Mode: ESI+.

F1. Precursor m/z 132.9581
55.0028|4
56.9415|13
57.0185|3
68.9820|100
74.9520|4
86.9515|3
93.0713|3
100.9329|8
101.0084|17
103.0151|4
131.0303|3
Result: Likely inorganic or metal-containing ion. Elutes at 10.3 min.

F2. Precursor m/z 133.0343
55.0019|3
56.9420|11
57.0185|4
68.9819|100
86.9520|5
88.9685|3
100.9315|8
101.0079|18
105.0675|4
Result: Probably not a sample metabolite as such: magnesium adduct ion, MgC3H9O4+. Elutes at 10.4 min.

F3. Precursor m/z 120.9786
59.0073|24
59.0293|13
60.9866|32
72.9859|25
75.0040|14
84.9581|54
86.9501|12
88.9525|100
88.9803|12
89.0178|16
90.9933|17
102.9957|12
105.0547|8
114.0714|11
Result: Likely inorganic or metal-containing ion. Elutes at 10.5 min.

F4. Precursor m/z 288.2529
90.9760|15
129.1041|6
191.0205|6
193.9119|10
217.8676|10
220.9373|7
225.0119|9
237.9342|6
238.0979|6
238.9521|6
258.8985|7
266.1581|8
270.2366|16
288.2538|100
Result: Tentative composition C16H34NO3+. A better scan would help confirm this. Elutes at 10.5 min.

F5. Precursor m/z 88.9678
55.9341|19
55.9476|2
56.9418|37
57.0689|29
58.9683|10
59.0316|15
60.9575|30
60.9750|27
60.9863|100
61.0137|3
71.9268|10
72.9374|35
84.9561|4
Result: Likely inorganic or metal-containing ion. Elutes at 10.5 min.

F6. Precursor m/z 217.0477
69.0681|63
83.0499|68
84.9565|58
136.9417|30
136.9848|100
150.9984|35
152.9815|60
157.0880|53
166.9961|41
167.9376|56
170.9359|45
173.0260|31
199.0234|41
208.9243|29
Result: Tentative composition C10H10NaO4+. Much of the strong signal is not assigned to this ion. Elutes at 10.5 min.

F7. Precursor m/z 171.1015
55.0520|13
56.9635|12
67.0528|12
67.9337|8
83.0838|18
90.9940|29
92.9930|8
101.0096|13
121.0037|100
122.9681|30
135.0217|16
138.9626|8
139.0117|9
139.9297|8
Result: The ion is C9H15O3+. A better scan would help confirm this. Much of the strong signal is not assigned to this ion. Elutes at 10.6 min.

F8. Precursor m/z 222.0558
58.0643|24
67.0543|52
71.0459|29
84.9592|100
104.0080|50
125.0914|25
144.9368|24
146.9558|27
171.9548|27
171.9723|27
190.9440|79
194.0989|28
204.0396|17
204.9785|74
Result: The ion is C9H13NNaO2S+. This ion alone may not settle the call. Much of the strong signal is not assigned to this ion. Elutes at 10.7 min.

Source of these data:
Instrument: 6545 Q-TOF LC/MS
Study design: Bronchoalveolar lavage fluid from mice with or without induced acute respiratory distress syndrome was analysed by untargeted metabolomics. ARDS mice were treated with engineered extracellular vesicles carrying IL-10 or IL-4, and compared with sham-treated and LPS-only mice and with healthy controls.
This injection: run type: blank
Data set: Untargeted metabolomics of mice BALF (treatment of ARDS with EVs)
